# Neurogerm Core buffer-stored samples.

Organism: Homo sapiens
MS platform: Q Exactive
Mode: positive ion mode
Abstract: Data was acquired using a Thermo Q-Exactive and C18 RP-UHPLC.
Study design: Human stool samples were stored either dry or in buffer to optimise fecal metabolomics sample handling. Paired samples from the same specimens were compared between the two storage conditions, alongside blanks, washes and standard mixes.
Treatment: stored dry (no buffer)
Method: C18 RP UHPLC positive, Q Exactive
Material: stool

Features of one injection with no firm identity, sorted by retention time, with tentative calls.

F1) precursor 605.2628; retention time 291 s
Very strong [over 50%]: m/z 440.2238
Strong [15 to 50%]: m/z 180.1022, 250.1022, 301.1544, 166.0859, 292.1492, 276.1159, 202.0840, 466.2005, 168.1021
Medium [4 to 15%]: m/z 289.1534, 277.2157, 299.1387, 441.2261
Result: Tentatively COc1cc(O)ccc1NC(=O)c1c(-c2ccccc2)c(-c2ccc(F)cc2)n(CCC(O)CC(O)CC(=O)O)c1C(C)C or a related isomer (C34H37FN2O7, [M+H]+). Confidence 0.51.
Peak assignments: 166.0859 = C9H12NO2+ | 250.1022 = C17H13FN+ | 289.1534 = C16H21N2O3+ | 292.1492 = C20H19FN+

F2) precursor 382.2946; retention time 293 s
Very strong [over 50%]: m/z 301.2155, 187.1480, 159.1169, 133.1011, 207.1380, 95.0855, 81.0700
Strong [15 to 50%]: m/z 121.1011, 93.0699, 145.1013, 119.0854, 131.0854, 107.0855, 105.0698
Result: C22H40NO4+; most likely C22H36O4 as [M+NH4]+. No structure assigned. Confidence 0.80.
Peak assignments: 81.0700 = C6H9+ | 93.0699 = C7H9+ | 95.0855 = C7H11+ | 105.0698 = C8H9+ | 107.0855 = C8H11+ | 119.0854 = C9H11+ | 121.1011 = C9H13+ | 131.0854 = C10H11+ | 133.1011 = C10H13+ | 145.1013 = C11H13+ | 159.1169 = C12H15+ | 187.1480 = C14H19+ | 207.1380 = C13H19O2+ | 301.2155 = C20H29O2+ (loss of C2H11NO2)

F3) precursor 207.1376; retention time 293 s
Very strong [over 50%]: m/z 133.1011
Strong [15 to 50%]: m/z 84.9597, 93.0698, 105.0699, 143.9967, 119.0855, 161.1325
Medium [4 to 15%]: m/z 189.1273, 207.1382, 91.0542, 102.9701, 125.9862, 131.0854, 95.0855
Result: Tentative composition C13H19O2+. This spectrum alone may not be enough to confirm it. Confidence 0.78.
Peak assignments: 91.0542 = C7H7+ | 93.0698 = C7H9+ | 95.0855 = C7H11+ | 105.0699 = C8H9+ | 119.0855 = C9H11+ (loss of C4H8O2) | 131.0854 = C10H11+ (loss of C3H8O2) | 133.1011 = C10H13+ (loss of C3H6O2) | 161.1325 = C12H17+ (loss of CH2O2) | 189.1273 = C13H17O+ (loss of H2O) | 207.1382 = C13H19O2+ precursor

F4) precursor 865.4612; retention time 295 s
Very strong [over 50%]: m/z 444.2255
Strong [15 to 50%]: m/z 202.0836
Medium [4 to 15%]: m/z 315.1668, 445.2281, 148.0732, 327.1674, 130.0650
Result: Tentative composition C50H62N6NaO6+. Confidence 0.79.
Peak assignments: 130.0650 = C9H8N+ | 148.0732 = C7H11NNaO+ | 202.0836 = C10H13NNaO2+

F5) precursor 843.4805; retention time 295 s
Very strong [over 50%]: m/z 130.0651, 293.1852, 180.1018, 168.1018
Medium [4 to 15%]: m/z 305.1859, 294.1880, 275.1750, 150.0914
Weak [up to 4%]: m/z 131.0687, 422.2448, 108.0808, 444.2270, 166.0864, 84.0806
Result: Tentative composition C50H63N6O6+. Likely class: Indoles and derivatives. Confidence 0.73.
Peak assignments: 130.0651 = C9H8N+ | 150.0914 = C9H12NO+ | 168.1018 = C9H14NO2+ | 180.1018 = C10H14NO2+ | 275.1750 = C16H23N2O2+ | 293.1852 = C16H25N2O3+ | 305.1859 = C17H25N2O3+

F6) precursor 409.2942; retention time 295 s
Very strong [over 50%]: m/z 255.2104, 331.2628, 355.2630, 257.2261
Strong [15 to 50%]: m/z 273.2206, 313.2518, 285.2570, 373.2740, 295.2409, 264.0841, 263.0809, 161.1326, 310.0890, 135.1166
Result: Ion formula C24H41O5+; adduct and structure open. Likely class: Steroids and steroid derivatives. Confidence 0.92.
Peak assignments: 135.1166 = C10H15+ | 161.1326 = C12H17+ | 257.2261 = C19H29+ | 273.2206 = C19H29O+ | 285.2570 = C21H33+ | 295.2409 = C22H31+ | 313.2518 = C22H33O+ (loss of C2H8O4) | 331.2628 = C22H35O2+ (loss of C2H6O3) | 355.2630 = C24H35O2+ (loss of 3 H2O) | 373.2740 = C24H37O3+ (loss of 2 H2O)

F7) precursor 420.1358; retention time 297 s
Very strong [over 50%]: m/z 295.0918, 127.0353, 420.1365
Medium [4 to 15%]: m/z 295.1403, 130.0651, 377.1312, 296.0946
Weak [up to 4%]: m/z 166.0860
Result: Likely Dolutegravir, CC1CCOC2Cn3cc(C(=O)NCc4ccc(F)cc4F)c(=O)c(O)c3C(=O)N12 (C20H19F2N3O5, [M+H]+). Likely class: Pyridines and derivatives. Confidence 0.86.
Ranked candidates for C20H19F2N3O5 [M+H]+: Dolutegravir, CC1CCOC2Cn3cc(C(=O)NCc4ccc(F)cc4F)c(=O)c(O)c3C(=O)N12, p=0.86 | COc1c2n(cc(C(=O)NCc3ccc(F)cc3F)c1=O)CC1OCC(C)N1C2=O, p=0.05 | none of these, p=0.09
Peak assignments: 130.0651 = C9H8N+ | 295.0918 = C19H13F2O+ | 377.1312 = C19H19F2N2O4+ (loss of HNCO) | 420.1365 = C20H20F2N3O5+ precursor

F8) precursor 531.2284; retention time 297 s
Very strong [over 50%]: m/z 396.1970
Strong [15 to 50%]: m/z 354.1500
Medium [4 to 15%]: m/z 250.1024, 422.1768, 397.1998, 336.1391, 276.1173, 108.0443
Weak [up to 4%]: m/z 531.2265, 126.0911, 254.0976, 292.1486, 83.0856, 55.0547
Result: Tentative composition C31H32FN2O5+. Confidence 0.58.
Peak assignments: 108.0443 = C6H6NO+ | 250.1024 = C17H13FN+ | 276.1173 = C19H15FN+ | 531.2265 = C31H32FN2O5+ precursor

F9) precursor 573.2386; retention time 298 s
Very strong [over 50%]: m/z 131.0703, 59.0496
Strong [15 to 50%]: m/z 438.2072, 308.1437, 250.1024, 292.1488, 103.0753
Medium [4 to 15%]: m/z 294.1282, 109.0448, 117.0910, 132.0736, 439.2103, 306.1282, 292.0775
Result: Tentative composition C33H34FN2O6+. Confidence 0.51.
Peak assignments: 59.0496 = C3H7O+ | 103.0753 = C5H11O2+ | 109.0448 = C7H6F+ | 117.0910 = C6H13O2+ | 131.0703 = C6H11O3+ | 250.1024 = C17H13FN+ | 292.0775 = C18H11FNO2+ | 292.1488 = C20H19FN+

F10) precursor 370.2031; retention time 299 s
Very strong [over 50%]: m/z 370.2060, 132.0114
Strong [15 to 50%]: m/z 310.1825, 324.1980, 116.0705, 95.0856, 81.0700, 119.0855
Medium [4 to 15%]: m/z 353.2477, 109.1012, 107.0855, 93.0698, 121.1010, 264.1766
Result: C19H32NO4S+; most likely C19H31NO4S as [M+H]+. No structure assigned. Likely class: Carboxylic acids and derivatives. Confidence 0.85.
Peak assignments: 81.0700 = C6H9+ | 93.0698 = C7H9+ | 95.0856 = C7H11+ | 107.0855 = C8H11+ | 109.1012 = C8H13+ | 116.0705 = C5H10NO2+ | 119.0855 = C9H11+ | 121.1010 = C9H13+ | 132.0114 = C4H6NO2S+ | 264.1766 = C16H26NS+ | 310.1825 = C17H28NO2S+ (loss of C2H4O2) | 324.1980 = C18H30NO2S+ (loss of CH2O2) | 370.2060 = C19H32NO4S+ precursor

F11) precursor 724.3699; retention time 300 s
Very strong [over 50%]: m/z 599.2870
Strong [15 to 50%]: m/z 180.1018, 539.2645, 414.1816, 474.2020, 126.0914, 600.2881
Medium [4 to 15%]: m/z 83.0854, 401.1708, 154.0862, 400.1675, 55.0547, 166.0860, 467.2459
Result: Tentative composition C41H50N5O7+. Confidence 0.59.
Peak assignments: 55.0547 = C4H7+ | 83.0854 = C6H11+ | 126.0914 = C7H12NO+ | 154.0862 = C8H12NO2+ | 166.0860 = C9H12NO2+ | 180.1018 = C10H14NO2+ | 401.1708 = C21H25N2O6+ | 414.1816 = C25H24N3O3+ | 474.2020 = C27H28N3O5+ | 539.2645 = C32H35N4O4+

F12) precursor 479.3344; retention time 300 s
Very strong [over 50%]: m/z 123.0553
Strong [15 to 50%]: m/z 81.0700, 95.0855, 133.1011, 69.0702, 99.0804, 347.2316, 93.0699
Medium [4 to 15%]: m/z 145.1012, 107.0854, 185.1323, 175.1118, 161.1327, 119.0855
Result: Ion formula C28H47O6+; adduct and structure open. A better scan would help confirm this. Confidence 0.91.
Peak assignments: 69.0702 = C5H9+ | 81.0700 = C6H9+ | 93.0699 = C7H9+ | 95.0855 = C7H11+ | 99.0804 = C6H11O+ | 107.0854 = C8H11+ | 119.0855 = C9H11+ | 133.1011 = C10H13+ | 145.1012 = C11H13+ | 161.1327 = C12H17+ | 175.1118 = C12H15O+ | 185.1323 = C14H17+

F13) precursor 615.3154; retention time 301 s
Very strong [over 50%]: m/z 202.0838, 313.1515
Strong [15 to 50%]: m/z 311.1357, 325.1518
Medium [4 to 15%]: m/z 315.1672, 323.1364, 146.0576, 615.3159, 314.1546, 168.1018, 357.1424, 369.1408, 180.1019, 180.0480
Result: Likely Urobilinogen, CCC1=C(C)C(Cc2[nH]c(Cc3[nH]c(CC4NC(=O)C(C)=C4CC)c(C)c3CCC(=O)O)c(CCC(=O)O)c2C)NC1=O (C33H44N4O6, [M+Na]+). Likely class: Tetrapyrroles and derivatives. Confidence 0.71.
Ranked candidates for C33H44N4O6 [M+Na]+: Urobilinogen, CCC1=C(C)C(Cc2[nH]c(Cc3[nH]c(CC4NC(=O)C(C)=C4CC)c(C)c3CCC(=O)O)c(CCC(=O)O)c2C)NC1=O, p=0.71 | CCC1=C(C)C(Cc2[nH]c(Cc3[nH]c(CC4NC(=O)C(CC)=C4C)c(C)c3CCC(=O)O)c(CCC(=O)O)c2C)NC1=O, p=0.08 | none of these, p=0.21
Peak assignments: 146.0576 = C7H9NNaO+ | 168.1018 = C9H14NO2+ | 180.1019 = C10H14NO2+ | 202.0838 = C10H13NNaO2+ | 369.1408 = C18H22N2NaO5+ | 615.3159 = C33H44N4NaO6+ precursor

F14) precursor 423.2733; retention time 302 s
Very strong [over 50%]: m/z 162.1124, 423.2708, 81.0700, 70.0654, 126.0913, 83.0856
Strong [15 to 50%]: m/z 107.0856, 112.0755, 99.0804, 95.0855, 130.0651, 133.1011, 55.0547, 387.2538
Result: Precursor loses 2 H2O to 387.2538. By mass alone: 133.1011 C10H13+, 130.0651 C9H8N+, 107.0856 C8H11+, 95.0855 C7H11+, 83.0856 C6H11+, 81.0700 C6H9+, 70.0654 C4H8N+, 55.0547 C4H7+. Possible markers: 130.0651 (indole methylene), 70.0654 (proline immonium).

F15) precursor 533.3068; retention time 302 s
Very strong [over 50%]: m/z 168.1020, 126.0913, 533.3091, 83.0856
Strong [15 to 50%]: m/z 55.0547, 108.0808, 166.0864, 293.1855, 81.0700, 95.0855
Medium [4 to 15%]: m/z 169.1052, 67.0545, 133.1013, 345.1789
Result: By mass alone: 133.1013 C10H13+, 108.0808 C7H10N+, 95.0855 C7H11+, 83.0856 C6H11+, 81.0700 C6H9+, 67.0545 C5H7+, 55.0547 C4H7+.

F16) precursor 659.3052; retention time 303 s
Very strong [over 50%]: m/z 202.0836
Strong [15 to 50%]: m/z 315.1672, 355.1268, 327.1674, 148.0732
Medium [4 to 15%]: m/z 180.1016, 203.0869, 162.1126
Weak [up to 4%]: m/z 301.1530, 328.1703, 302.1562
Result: Tentative composition C34H44N4NaO8+. Confidence 0.57.
Peak assignments: 148.0732 = C7H11NNaO+ | 162.1126 = C7H16NO3+ | 180.1016 = C10H14NO2+ | 202.0836 = C10H13NNaO2+

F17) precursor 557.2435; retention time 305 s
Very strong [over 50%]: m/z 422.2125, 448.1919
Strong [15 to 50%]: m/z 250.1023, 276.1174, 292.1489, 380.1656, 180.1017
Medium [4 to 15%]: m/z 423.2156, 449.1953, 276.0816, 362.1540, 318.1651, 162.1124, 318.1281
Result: Tentatively O-Hydroxyatorvastatin lactone, CC(C)c1c(C(=O)Nc2ccccc2O)c(-c2ccccc2)c(-c2ccc(F)cc2)n1CCC1CC(O)CC(=O)O1 or a related isomer (C33H33FN2O5, [M+H]+). Likely class: Pyrroles. Confidence 0.50.
Ranked candidates for C33H33FN2O5 [M+H]+: O-Hydroxyatorvastatin lactone, CC(C)c1c(C(=O)Nc2ccccc2O)c(-c2ccccc2)c(-c2ccc(F)cc2)n1CCC1CC(O)CC(=O)O1, p=0.28 | P-Hydroxyatorvastatin lactone, CC(C)c1c(C(=O)Nc2ccc(O)cc2)c(-c2ccccc2)c(-c2ccc(F)cc2)n1CCC1CC(O)CC(=O)O1, p=0.09 | none of these, p=0.63
Peak assignments: 162.1124 = C7H16NO3+ | 180.1017 = C10H14NO2+ | 250.1023 = C17H13FN+ | 276.1174 = C19H15FN+ | 292.1489 = C20H19FN+ | 318.1651 = C22H21FN+

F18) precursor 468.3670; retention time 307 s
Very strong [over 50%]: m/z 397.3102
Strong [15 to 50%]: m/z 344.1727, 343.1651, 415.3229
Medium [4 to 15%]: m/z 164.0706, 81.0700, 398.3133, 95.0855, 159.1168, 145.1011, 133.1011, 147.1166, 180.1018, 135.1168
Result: Tentative composition C27H50NO5+. Likely class: Steroids and steroid derivatives. Confidence 0.70.
Peak assignments: 81.0700 = C6H9+ | 95.0855 = C7H11+ | 133.1011 = C10H13+ | 135.1168 = C10H15+ | 145.1011 = C11H13+ | 147.1166 = C11H15+ | 159.1168 = C12H15+ | 164.0706 = C9H10NO2+ | 180.1018 = C10H14NO2+ | 397.3102 = C27H41O2+ (loss of H9NO3) | 415.3229 = C27H43O3+ (loss of 2 H2O + NH3)

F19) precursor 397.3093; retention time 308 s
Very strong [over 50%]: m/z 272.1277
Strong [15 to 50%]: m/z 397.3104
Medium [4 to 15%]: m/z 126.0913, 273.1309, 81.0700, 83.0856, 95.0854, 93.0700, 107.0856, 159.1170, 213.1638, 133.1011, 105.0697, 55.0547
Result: Tentative composition C27H41O2+. Another ion of the same compound would help confirm this. Some main peaks are unassigned, so the spectrum may be mixed.

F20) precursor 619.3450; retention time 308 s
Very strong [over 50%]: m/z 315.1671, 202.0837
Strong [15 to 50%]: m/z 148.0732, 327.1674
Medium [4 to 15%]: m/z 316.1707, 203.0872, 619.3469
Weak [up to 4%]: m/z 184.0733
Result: Likely Stercobilinogen, CCC1C(=O)NC(Cc2[nH]c(Cc3[nH]c(CC4NC(=O)C(C)C4CC)c(C)c3CCC(=O)O)c(CCC(=O)O)c2C)C1C (C33H48N4O6, [M+Na]+). Confidence 0.77.
Ranked candidates for C33H48N4O6 [M+Na]+: Stercobilinogen, CCC1C(=O)NC(Cc2[nH]c(Cc3[nH]c(CC4NC(=O)C(C)C4CC)c(C)c3CCC(=O)O)c(CCC(=O)O)c2C)C1C, p=0.77 | none of these, p=0.23
Peak assignments: 148.0732 = C7H11NNaO+ | 202.0837 = C10H13NNaO2+ | 619.3469 = C33H48N4NaO6+ precursor

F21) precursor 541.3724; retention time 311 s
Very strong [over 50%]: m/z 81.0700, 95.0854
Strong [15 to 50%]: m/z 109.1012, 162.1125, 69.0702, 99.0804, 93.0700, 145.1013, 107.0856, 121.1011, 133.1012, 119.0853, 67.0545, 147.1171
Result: Ranked ion formulas (unconfirmed): C30H53O8+ 0.66. If right, neutral C30H52O8, [M+H]+. Assuming C30H53O8+: fragment formulas: 147.1171 C11H15+, 145.1013 C11H13+, 133.1012 C10H13+, 121.1011 C9H13+, 119.0853 C9H11+, 109.1012 C8H13+, 107.0856 C8H11+, 99.0804 C6H11O+, 95.0854 C7H11+, 93.0700 C7H9+, 81.0700 C6H9+, 69.0702 C5H9+, 67.0545 C5H7+.

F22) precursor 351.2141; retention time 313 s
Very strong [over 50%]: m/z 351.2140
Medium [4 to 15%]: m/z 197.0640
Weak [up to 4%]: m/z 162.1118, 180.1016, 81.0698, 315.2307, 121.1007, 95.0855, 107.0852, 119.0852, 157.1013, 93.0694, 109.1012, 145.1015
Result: Ion formula C18H32NaO5+; adduct and structure open. Another ion of the same compound would help confirm this. Confidence 0.92.
Peak assignments: 81.0698 = C6H9+ | 93.0694 = C7H9+ | 95.0855 = C7H11+ | 107.0852 = C8H11+ | 109.1012 = C8H13+ | 119.0852 = C9H11+ | 121.1007 = C9H13+ | 145.1015 = C11H13+ | 157.1013 = C12H13+ | 351.2140 = C18H32NaO5+ precursor

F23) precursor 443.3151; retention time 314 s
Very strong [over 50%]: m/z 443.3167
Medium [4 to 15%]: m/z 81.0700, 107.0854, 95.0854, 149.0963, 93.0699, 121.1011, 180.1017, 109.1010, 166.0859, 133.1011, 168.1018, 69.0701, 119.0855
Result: Tentative composition C28H43O4+. Confidence 0.88.
Peak assignments: 69.0701 = C5H9+ | 81.0700 = C6H9+ | 93.0699 = C7H9+ | 95.0854 = C7H11+ | 107.0854 = C8H11+ | 109.1010 = C8H13+ | 119.0855 = C9H11+ | 121.1011 = C9H13+ | 133.1011 = C10H13+ | 149.0963 = C10H13O+ | 443.3167 = C28H43O4+ precursor

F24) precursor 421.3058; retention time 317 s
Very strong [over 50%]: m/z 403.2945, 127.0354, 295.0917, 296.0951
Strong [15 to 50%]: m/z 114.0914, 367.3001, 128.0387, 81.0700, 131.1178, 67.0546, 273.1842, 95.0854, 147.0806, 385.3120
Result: Tentative composition C24H41N2O4+. Confidence 0.59.
Peak assignments: 67.0546 = C5H7+ | 81.0700 = C6H9+ | 95.0854 = C7H11+ | 114.0914 = C6H12NO+ | 131.1178 = C6H15N2O+ | 147.0806 = C10H11O+ | 273.1842 = C18H25O2+ | 403.2945 = C24H39N2O3+ (loss of H2O)

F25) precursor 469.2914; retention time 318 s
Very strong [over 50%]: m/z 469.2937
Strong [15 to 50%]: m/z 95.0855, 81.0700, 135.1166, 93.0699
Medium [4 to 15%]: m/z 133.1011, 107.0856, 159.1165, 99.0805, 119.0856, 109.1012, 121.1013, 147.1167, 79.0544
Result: Tentative composition C27H42NaO5+. Another ion of the same compound would help confirm this. Confidence 0.89.
Peak assignments: 79.0544 = C6H7+ | 81.0700 = C6H9+ | 93.0699 = C7H9+ | 95.0855 = C7H11+ | 99.0805 = C6H11O+ | 107.0856 = C8H11+ | 109.1012 = C8H13+ | 119.0856 = C9H11+ | 121.1013 = C9H13+ | 133.1011 = C10H13+ | 135.1166 = C10H15+ | 147.1167 = C11H15+ | 159.1165 = C12H15+ | 469.2937 = C27H42NaO5+ precursor

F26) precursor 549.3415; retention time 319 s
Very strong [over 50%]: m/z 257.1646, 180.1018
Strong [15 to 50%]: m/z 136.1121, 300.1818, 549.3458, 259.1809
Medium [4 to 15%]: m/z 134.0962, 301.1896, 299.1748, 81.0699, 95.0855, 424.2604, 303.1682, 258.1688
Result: By mass alone: 136.1121 C9H14N+, 134.0962 C9H12N+, 95.0855 C7H11+, 81.0699 C6H9+.

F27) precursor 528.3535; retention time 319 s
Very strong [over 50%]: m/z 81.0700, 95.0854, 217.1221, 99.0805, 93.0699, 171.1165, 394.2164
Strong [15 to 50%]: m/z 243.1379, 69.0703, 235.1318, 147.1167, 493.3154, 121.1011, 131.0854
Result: C28H50NO8+; most likely C28H46O8 as [M+NH4]+. No structure assigned. Confidence 0.88.
Peak assignments: 69.0703 = C5H9+ | 81.0700 = C6H9+ | 93.0699 = C7H9+ | 95.0854 = C7H11+ | 99.0805 = C6H11O+ | 121.1011 = C9H13+ | 131.0854 = C10H11+ | 147.1167 = C11H15+ | 171.1165 = C13H15+ | 217.1221 = C14H17O2+ | 235.1318 = C14H19O3+ | 243.1379 = C16H19O2+ | 493.3154 = C28H45O7+ (loss of H2O + NH3)

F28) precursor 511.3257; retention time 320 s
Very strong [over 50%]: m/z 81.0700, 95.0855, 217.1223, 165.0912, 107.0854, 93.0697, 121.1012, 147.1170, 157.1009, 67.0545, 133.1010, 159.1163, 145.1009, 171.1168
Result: Tentative composition C28H47O8+. Another ion of the same compound would help confirm this. Confidence 0.89.
Peak assignments: 67.0545 = C5H7+ | 81.0700 = C6H9+ | 93.0697 = C7H9+ | 95.0855 = C7H11+ | 107.0854 = C8H11+ | 121.1012 = C9H13+ | 133.1010 = C10H13+ | 145.1009 = C11H13+ | 147.1170 = C11H15+ | 157.1009 = C12H13+ | 159.1163 = C12H15+ | 165.0912 = C10H13O2+ | 171.1168 = C13H15+ | 217.1223 = C14H17O2+

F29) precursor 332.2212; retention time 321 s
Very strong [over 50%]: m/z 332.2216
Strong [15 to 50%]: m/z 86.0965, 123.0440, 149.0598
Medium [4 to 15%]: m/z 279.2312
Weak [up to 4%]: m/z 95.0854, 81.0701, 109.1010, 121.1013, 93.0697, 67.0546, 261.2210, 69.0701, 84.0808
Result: Tentative composition C20H30NO3+. Confidence 0.75.
Peak assignments: 67.0546 = C5H7+ | 69.0701 = C5H9+ | 81.0701 = C6H9+ | 84.0808 = C5H10N+ | 86.0965 = C5H12N+ | 93.0697 = C7H9+ | 95.0854 = C7H11+ | 109.1010 = C8H13+ | 121.1013 = C9H13+ | 123.0440 = C7H7O2+ | 149.0598 = C9H9O2+ | 261.2210 = C18H29O+ (loss of C2HNO2) | 332.2216 = C20H30NO3+ precursor
